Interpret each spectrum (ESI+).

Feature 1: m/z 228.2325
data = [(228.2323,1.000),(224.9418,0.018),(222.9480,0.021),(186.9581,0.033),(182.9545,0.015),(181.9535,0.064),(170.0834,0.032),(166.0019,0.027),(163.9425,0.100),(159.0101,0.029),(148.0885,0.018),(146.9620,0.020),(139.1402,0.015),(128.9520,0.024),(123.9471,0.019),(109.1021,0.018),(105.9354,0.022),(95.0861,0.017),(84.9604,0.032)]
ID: Best ion formula, uncertain: C14H30NO+. This scan alone may not settle the call. Observed at 216 s.

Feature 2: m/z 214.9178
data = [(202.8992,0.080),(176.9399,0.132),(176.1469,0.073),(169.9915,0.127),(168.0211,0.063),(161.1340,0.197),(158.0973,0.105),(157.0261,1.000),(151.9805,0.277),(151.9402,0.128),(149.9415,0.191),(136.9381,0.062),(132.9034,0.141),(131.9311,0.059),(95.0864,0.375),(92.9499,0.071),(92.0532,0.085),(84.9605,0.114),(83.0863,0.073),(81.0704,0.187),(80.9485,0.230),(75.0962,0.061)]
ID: Reads as inorganic or metal-containing ion. This scan alone may not settle the call. Observed at 218 s.

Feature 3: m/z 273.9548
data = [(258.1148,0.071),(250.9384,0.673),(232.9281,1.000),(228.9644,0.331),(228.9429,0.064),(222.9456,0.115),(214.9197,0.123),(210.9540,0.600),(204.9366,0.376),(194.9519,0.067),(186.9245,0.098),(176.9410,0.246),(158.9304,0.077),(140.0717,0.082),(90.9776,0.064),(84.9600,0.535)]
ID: Reads as inorganic or metal-containing ion. Observed at 218 s.

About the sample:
Species: Zea mays with Bacillus subtilis
Acquired on: Q-Exactive
Preparation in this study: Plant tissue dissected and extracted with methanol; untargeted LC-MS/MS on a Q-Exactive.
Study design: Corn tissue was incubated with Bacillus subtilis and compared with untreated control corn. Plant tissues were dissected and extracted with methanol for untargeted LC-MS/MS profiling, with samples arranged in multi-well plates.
Treatment: Bacillus subtilis inoculation
Extract: methanol
Material: corn plant tissue
Study: Corn-Bacillus Interaction V
